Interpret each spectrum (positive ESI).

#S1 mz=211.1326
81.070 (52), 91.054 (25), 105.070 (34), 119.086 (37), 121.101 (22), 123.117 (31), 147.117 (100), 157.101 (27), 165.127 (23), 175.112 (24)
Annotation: A weak lead: FA 12:2;O2, C12H20O4, [M+H-H2O]+. Estimated probability 0.51. Elutes at 3.5 min.
Fragment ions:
  m/z 175.112 C12H15O+ loss of 2 H2O
  m/z 165.127 C11H17O+ loss of CH2O2
  m/z 157.101 C12H13+ loss of 3 H2O
  m/z 123.117 C9H15+ loss of C3H4O3
  m/z 119.086 C9H11+ loss of C3H8O3
  m/z 105.070 C8H9+ loss of C4H10O3
  m/z 91.054 C7H7+ loss of C5H12O3
  m/z 81.070 C6H9+ loss of C6H10O3

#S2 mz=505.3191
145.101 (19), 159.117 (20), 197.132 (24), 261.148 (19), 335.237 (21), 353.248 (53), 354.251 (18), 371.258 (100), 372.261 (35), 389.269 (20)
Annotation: Ion formula probably C29H45O7+. This scan alone may not settle the call. Estimated probability 0.58. Elutes at 3.5 min.
Fragment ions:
  m/z 389.269 C24H37O4+ loss of C5H8O3
  m/z 371.258 C24H35O3+ loss of C5H10O4
  m/z 353.248 C24H33O2+ loss of C5H12O5
  m/z 261.148 C16H21O3+
  m/z 197.132 C15H17+
  m/z 159.117 C12H15+

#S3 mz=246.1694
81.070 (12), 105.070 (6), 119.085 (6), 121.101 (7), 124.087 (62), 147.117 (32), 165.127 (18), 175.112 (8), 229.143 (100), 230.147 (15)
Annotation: A weak lead: FA 12:2;O2, C12H20O4, [M+NH4]+. Estimated probability 0.57. Elutes at 3.5 min.
Fragment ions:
  m/z 229.143 C12H21O4+ loss of NH3
  m/z 175.112 C12H15O+ loss of H9NO3
  m/z 165.127 C11H17O+ loss of CH7NO3
  m/z 119.085 C9H11+ loss of C3H13NO4
  m/z 105.070 C8H9+ loss of C4H15NO4
  m/z 81.070 C6H9+ loss of C6H15NO4

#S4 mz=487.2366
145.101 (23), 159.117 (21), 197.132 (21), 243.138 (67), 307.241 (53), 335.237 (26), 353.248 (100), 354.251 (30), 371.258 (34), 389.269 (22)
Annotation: C24H39O8S+; most likely C24H38O8S as [M+H]+. No structure assigned. Estimated probability 0.93. Elutes at 3.5 min.
Fragment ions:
  m/z 389.269 C24H37O4+ loss of H2O4S
  m/z 307.241 C23H31+ loss of CH8O8S
  m/z 243.138 C16H19O2+
  m/z 197.132 C15H17+
  m/z 159.117 C12H15+

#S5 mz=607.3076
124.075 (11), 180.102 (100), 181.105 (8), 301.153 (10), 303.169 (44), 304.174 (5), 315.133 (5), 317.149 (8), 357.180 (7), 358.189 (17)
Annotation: C33H43N4O7+; most likely C33H42N4O7 as [M+H]+. No structure assigned. Class: Tetrapyrroles and derivatives. Estimated probability 0.76. Elutes at 3.5 min.
Fragment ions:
  m/z 357.180 C20H25N2O4+
  m/z 317.149 C17H21N2O4+
  m/z 315.133 C17H19N2O4+
  m/z 303.169 C17H23N2O3+
  m/z 301.153 C17H21N2O3+
  m/z 180.102 C10H14NO2+
  m/z 124.075 C7H10NO+

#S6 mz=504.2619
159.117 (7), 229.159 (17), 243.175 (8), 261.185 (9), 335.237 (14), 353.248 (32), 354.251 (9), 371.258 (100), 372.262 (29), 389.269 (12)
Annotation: The ion is C24H42NO8S+. Elutes at 3.5 min.

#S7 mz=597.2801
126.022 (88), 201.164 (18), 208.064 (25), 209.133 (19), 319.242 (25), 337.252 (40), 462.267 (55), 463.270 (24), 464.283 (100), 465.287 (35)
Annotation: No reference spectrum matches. Formula: undetermined. Elutes at 3.5 min.

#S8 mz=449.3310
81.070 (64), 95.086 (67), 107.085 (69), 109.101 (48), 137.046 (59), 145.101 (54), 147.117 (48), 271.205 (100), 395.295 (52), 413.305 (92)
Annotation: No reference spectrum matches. Formula: undetermined. Low-mass fragments fit 109.101 C8H13+, 107.085 C8H11+, 95.086 C7H11+, 81.070 C6H9+. Elutes at 3.5 min.

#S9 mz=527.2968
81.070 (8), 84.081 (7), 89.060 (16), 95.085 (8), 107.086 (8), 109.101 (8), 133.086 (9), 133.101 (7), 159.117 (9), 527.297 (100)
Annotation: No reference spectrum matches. Ranked ion formulas (unconfirmed): C26H43N2O9+ (score 0.12, explains 96%). Low-mass fragments fit 159.117 C12H15+, 109.101 C8H13+, 107.086 C8H11+, 95.085 C7H11+, 89.060 C4H9O2+, 84.081 C5H10N+, 81.070 C6H9+. Elutes at 3.5 min.

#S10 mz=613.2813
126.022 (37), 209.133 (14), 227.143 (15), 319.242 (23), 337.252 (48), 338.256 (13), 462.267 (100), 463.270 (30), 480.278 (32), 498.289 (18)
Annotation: Tentatively 3-Sulfocholyltaurine, CC(CCC(=O)NCCS(=O)(=O)O)C1CCC2C3C(O)CC4CC(OS(=O)(=O)O)CCC4(C)C3CC(O)C12C or a related isomer (C26H45NO10S2, [M+NH4]+). Class: Steroids and steroid derivatives. Estimated probability 0.52. Elutes at 3.5 min.
Fragment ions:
  m/z 498.289 C23H48NO6S2+ loss of C3HNO4
  m/z 227.143 C16H19O+
  m/z 126.022 C2H8NO3S+
Possible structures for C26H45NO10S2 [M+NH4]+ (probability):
  3-Sulfocholyltaurine, CC(CCC(=O)NCCS(=O)(=O)O)C1CCC2C3C(O)CC4CC(OS(=O)(=O)O)CCC4(C)C3CC(O)C12C (28%)
  CC(CCC(=O)NCCS(=O)(=O)O)C1CCC2C3C(OS(=O)(=O)O)CC4CC(O)CCC4(C)C3CC(O)C12C (14%)
  CC(CCC(=O)NCCS(=O)(=O)O)C1CCC2C3C(O)CC4CC(O)CCC4(C)C3CC(OS(=O)(=O)O)C12C (in silico) (3%)
  not listed (55%)

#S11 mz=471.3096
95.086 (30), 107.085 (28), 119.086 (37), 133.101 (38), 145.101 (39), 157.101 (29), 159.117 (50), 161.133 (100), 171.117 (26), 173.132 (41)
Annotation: C29H43O5+; most likely C29H42O5 as [M+H]+. No structure assigned. Estimated probability 0.86. Elutes at 3.5 min.
Fragment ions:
  m/z 173.132 C13H17+
  m/z 171.117 C13H15+
  m/z 161.133 C12H17+
  m/z 159.117 C12H15+
  m/z 157.101 C12H13+
  m/z 119.086 C9H11+
  m/z 107.085 C8H11+
  m/z 95.086 C7H11+

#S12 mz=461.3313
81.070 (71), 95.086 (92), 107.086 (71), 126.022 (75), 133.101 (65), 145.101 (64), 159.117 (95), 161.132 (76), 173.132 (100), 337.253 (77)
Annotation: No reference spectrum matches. Formula: undetermined. Low-mass fragments fit 173.132 C13H17+, 161.132 C12H17+, 159.117 C12H15+, 107.086 C8H11+, 95.086 C7H11+, 81.070 C6H9+. Elutes at 3.6 min.

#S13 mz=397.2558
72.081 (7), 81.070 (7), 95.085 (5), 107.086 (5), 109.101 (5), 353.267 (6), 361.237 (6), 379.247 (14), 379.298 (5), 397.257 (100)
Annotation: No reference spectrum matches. Formula: undetermined. Precursor loses H2O to 379.247, CO2 to 353.267. Low-mass fragments fit 109.101 C8H13+, 107.086 C8H11+, 95.085 C7H11+, 81.070 C6H9+, 72.081 C4H10N+. Elutes at 3.6 min.

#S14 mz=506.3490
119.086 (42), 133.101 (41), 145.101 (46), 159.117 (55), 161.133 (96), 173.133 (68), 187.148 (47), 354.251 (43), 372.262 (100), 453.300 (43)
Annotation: C29H48NO6+; most likely C29H44O6 as [M+NH4]+. No structure assigned. This scan alone may not settle the call. Estimated probability 0.79. Elutes at 3.6 min.
Fragment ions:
  m/z 453.300 C29H41O4+ loss of 2 H2O + NH3
  m/z 187.148 C14H19+
  m/z 173.133 C13H17+
  m/z 161.133 C12H17+
  m/z 159.117 C12H15+
  m/z 119.086 C9H11+

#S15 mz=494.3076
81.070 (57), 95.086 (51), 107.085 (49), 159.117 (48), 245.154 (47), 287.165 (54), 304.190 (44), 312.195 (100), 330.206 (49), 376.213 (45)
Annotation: Ion formula probably C27H44NO7+. This scan alone may not settle the call. Estimated probability 0.68. Elutes at 3.6 min.
Fragment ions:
  m/z 376.213 C21H30NO5+ loss of C6H14O2
  m/z 330.206 C20H28NO3+ loss of C7H16O4
  m/z 312.195 C17H28O5+•
  m/z 304.190 C18H26NO3+ loss of C9H18O4
  m/z 287.165 C18H23O3+
  m/z 245.154 C16H21O2+
  m/z 159.117 C12H15+
  m/z 107.085 C8H11+
  m/z 95.086 C7H11+
  m/z 81.070 C6H9+

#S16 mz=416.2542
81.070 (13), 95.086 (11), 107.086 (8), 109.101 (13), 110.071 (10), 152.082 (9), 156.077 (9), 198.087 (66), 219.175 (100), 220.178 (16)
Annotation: C23H34N3O4+; most likely C23H33N3O4 as [M+H]+. No structure assigned. Estimated probability 0.79. Elutes at 3.6 min.
Fragment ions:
  m/z 219.175 C15H23O+ loss of C8H11N3O3
  m/z 198.087 C8H12N3O3+
  m/z 156.077 C6H10N3O2+
  m/z 152.082 C7H10N3O+
  m/z 110.071 C5H8N3+
  m/z 109.101 C8H13+
  m/z 107.086 C8H11+
  m/z 95.086 C7H11+
  m/z 81.070 C6H9+
Possible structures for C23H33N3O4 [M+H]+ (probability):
  CC(=O)NC(Cc1cncn1Cc1cc(C(C)(C)C)c(O)c(C(C)(C)C)c1)C(=O)O (in silico) (11%)
  CC(=O)NC(Cc1cn(Cc2cc(C(C)(C)C)c(O)c(C(C)(C)C)c2)cn1)C(=O)O (in silico) (4%)
  not listed (85%)

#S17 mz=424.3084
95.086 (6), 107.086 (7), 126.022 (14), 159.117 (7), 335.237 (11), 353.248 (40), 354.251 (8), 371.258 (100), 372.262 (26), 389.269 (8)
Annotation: Tentatively CC(CCC(=O)O)C1CCC2C3C(=O)C(O)C4CC(O)CCC4(C)C3CCC12C or a related isomer (C24H38O5, [M+NH4]+). Class: Steroids and steroid derivatives. This scan alone may not settle the call. Estimated probability 0.66. Elutes at 3.6 min.
Fragment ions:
  m/z 389.269 C24H37O4+ loss of H2O + NH3
  m/z 371.258 C24H35O3+ loss of 2 H2O + NH3
  m/z 353.248 C24H33O2+ loss of H9NO3
  m/z 335.237 C24H31O+ loss of H11NO4
  m/z 159.117 C12H15+
  m/z 107.086 C8H11+
  m/z 95.086 C7H11+
Possible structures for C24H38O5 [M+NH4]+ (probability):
  CC(CCC(=O)O)C1CCC2C3C(=O)C(O)C4CC(O)CCC4(C)C3CCC12C (12%)
  not listed (88%)

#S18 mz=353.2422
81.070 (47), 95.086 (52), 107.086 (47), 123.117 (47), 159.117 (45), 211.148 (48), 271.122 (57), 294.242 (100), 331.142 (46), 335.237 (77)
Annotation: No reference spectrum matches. Formula: undetermined. Low-mass fragments fit 159.117 C12H15+, 123.117 C9H15+, 107.086 C8H11+, 95.086 C7H11+, 81.070 C6H9+. Elutes at 3.6 min.

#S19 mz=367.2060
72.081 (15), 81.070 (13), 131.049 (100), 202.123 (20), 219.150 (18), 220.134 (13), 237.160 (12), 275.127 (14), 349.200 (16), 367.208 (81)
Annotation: Ion formula probably C18H32NaO6+. This scan alone may not settle the call. Estimated probability 0.67. Elutes at 3.6 min.
Fragment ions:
  m/z 367.208 C18H32NaO6+ precursor
  m/z 349.200 C18H30NaO5+ loss of H2O
  m/z 131.049 C9H7O+
  m/z 81.070 C6H9+

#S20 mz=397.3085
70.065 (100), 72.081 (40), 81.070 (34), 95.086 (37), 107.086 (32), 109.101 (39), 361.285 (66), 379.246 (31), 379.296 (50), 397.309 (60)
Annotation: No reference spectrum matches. Ranked ion formulas (unconfirmed): C22H41N2O4+ (score 0.61, explains 95%). If right, neutral C22H40N2O4, [M+H]+. Under C22H41N2O4+: main product ions: 379.296 C22H39N2O3+, 361.285 C22H37N2O2+, 109.101 C8H13+, 107.086 C8H11+, 95.086 C7H11+, 81.070 C6H9+, 72.081 C4H10N+, 70.065 C4H8N+. Precursor loses H2O to 379.296. Elutes at 3.6 min.

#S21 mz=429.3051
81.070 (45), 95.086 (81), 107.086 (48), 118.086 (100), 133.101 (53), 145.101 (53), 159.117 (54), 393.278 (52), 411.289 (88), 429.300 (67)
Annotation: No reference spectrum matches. Formula: undetermined. Low-mass fragments fit 159.117 C12H15+, 118.086 C5H12NO2+, 107.086 C8H11+, 95.086 C7H11+, 81.070 C6H9+. Elutes at 3.6 min.

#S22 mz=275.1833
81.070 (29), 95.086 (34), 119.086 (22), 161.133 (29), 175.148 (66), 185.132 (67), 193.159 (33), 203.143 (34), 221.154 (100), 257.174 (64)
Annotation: Ion formula probably C14H27O5+. This scan alone may not settle the call. Estimated probability 0.69. Elutes at 3.6 min.
Fragment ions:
  m/z 257.174 C14H25O4+ loss of H2O
  m/z 221.154 C14H21O2+ loss of 3 H2O
  m/z 203.143 C14H19O+ loss of H8O4
  m/z 193.159 C13H21O+ loss of CH6O4
  m/z 185.132 C14H17+ loss of H10O5
  m/z 175.148 C13H19+ loss of CH8O5
  m/z 161.133 C12H17+ loss of C2H10O5
  m/z 119.086 C9H11+ loss of C5H16O5
  m/z 95.086 C7H11+ loss of C7H16O5
  m/z 81.070 C6H9+ loss of C8H18O5
Possible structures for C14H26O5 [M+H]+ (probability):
  7-hydroxytetradecanedioic acid, O=C(O)CCCCCCC(O)CCCCCC(=O)O (12%)
  3-hydroxytetradecanedioic acid, O=C(O)CCCCCCCCCCC(O)CC(=O)O (4%)
  5-hydroxytetradecanedioic acid, O=C(O)CCCCCCCCC(O)CCCC(=O)O (3%)
  not listed (81%)

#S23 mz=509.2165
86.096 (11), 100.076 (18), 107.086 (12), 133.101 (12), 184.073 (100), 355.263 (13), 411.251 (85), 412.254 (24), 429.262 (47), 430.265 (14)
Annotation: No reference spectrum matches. Formula: undetermined. Precursor loses SO3 to 429.262. Low-mass fragments fit 107.086 C8H11+, 86.096 C5H12N+. Elutes at 3.6 min.

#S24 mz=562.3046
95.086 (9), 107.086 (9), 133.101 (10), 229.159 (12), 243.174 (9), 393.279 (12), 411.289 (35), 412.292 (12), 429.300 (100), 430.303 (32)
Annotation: C27H48NO9S+; most likely C27H44O9S as [M+NH4]+. No structure assigned. Class: Steroids and steroid derivatives. Estimated probability 0.75. Elutes at 3.6 min.
Fragment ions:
  m/z 429.300 C24H45O4S+ loss of C3H3NO5
  m/z 243.174 C17H23O+
  m/z 229.159 C16H21O+
  m/z 107.086 C8H11+
  m/z 95.086 C7H11+

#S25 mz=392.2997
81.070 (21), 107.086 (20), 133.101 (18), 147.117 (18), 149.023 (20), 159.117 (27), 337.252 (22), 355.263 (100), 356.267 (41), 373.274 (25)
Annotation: Ion formula probably C20H42NO6+. Another ion of the same compound would help confirm this. Estimated probability 0.71. Elutes at 3.6 min.
Fragment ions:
  m/z 159.117 C12H15+
  m/z 107.086 C8H11+
  m/z 81.070 C6H9+

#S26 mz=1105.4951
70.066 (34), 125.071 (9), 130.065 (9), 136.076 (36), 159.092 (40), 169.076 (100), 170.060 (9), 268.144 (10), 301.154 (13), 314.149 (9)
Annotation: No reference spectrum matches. Formula: undetermined. Low-mass fragments fit 130.065 C9H8N+, 70.066 C4H8N+. Elutes at 3.7 min.

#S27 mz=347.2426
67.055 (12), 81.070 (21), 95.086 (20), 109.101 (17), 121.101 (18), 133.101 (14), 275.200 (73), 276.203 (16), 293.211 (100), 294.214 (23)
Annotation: C18H35O6+; most likely C18H34O6 as [M+H]+. No structure assigned. Estimated probability 1.00. Elutes at 3.7 min.
Fragment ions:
  m/z 293.211 C18H29O3+ loss of 3 H2O
  m/z 275.200 C18H27O2+ loss of H8O4
  m/z 109.101 C8H13+
  m/z 95.086 C7H11+
  m/z 81.070 C6H9+
  m/z 67.055 C5H7+
Possible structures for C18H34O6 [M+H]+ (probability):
  Phloionic acid, O=C(O)CCCCCCCC(O)C(O)CCCCCCCC(=O)O (30%)
  not listed (70%)

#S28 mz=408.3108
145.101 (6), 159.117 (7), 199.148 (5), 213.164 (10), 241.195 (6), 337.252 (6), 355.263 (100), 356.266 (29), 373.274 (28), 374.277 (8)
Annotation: Tentatively 7alpha-hydroxy-3-oxo-5beta-cholan-24-oate, CC(CCC(=O)O)C1CCC2C3C(O)CC4CC(=O)CCC4(C)C3CCC12C or a related isomer (C24H38O4, [M+NH4]+). Estimated probability 0.69. Elutes at 3.7 min.
Fragment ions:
  m/z 373.274 C24H37O3+ loss of H2O + NH3
  m/z 355.263 C24H35O2+ loss of 2 H2O + NH3
  m/z 337.252 C24H33O+ loss of H9NO3
  m/z 213.164 C16H21+ loss of C8H21NO4
  m/z 199.148 C15H19+
  m/z 159.117 C12H15+
Possible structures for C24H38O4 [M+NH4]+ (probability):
  Apocholic acid, CC(CCC(=O)O)C1CCC2=C3CCC4CC(O)CCC4(C)C3CC(O)C21C (30%)
  7alpha-hydroxy-3-oxo-5beta-cholan-24-oate, CC(CCC(=O)O)C1CCC2C3C(O)CC4CC(=O)CCC4(C)C3CCC12C (12%)
  not listed (58%)

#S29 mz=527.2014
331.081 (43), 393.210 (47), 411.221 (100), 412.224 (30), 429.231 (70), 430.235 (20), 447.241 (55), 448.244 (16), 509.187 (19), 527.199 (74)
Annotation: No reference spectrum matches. Formula: undetermined. Elutes at 3.7 min.

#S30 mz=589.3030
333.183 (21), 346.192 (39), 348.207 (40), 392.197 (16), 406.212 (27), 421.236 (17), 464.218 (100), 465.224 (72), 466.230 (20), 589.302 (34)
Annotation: C33H41N4O6+; most likely C33H40N4O6 as [M+H]+. No structure assigned. Estimated probability 0.83. Elutes at 3.7 min.
Fragment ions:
  m/z 589.302 C33H41N4O6+ precursor
  m/z 466.230 C26H32N3O5+ loss of C7H9NO
  m/z 465.224 C28H33O6+ loss of C5H8N4
  m/z 464.218 C26H30N3O5+ loss of C7H11NO
  m/z 406.212 C24H28N3O3+ loss of C9H13NO3
  m/z 392.197 C23H26N3O3+ loss of C10H15NO3
  m/z 348.207 C22H26N3O+
  m/z 346.192 C22H24N3O+
Possible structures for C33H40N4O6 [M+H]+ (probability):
  CC=C1C(=CC2=NC(=Cc3[nH]c(CC4NC(=O)C(CC)=C4C)c(C)c3CCC(=O)O)C(CCC(=O)O)=C2C)NC(=O)C1C (in silico) (10%)
  not listed (90%)

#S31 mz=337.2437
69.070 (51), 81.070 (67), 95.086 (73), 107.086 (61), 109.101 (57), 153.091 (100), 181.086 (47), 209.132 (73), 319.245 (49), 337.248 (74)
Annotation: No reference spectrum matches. Formula: undetermined. Low-mass fragments fit 109.101 C8H13+, 107.086 C8H11+, 95.086 C7H11+, 81.070 C6H9+, 69.070 C5H9+. Elutes at 3.7 min.

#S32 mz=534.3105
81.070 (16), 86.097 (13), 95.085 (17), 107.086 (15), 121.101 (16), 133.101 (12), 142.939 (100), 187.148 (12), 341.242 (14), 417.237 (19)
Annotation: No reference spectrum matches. Formula: undetermined. Low-mass fragments fit 107.086 C8H11+, 95.085 C7H11+, 86.097 C5H12N+, 81.070 C6H9+. Elutes at 3.7 min.

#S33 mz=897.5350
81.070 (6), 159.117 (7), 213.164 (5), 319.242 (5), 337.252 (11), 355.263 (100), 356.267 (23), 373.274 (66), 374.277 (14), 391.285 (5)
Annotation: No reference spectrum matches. Formula: undetermined. Low-mass fragments fit 159.117 C12H15+, 81.070 C6H9+. Elutes at 3.7 min.

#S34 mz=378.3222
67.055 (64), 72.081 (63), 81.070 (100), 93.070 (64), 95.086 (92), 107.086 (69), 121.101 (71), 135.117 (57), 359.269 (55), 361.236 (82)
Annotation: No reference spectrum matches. Formula: undetermined. Low-mass fragments fit 135.117 C10H15+, 107.086 C8H11+, 95.086 C7H11+, 93.070 C7H9+, 81.070 C6H9+, 72.081 C4H10N+, 67.055 C5H7+. Elutes at 3.8 min.

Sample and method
Organism or sample type: Mus musculus
Acquired on: Q Exactive
Preparation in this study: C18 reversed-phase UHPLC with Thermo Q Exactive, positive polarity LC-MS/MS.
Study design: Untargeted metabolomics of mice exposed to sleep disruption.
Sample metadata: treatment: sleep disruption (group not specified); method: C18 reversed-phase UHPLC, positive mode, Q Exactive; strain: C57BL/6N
Study: ONR MouseStudy
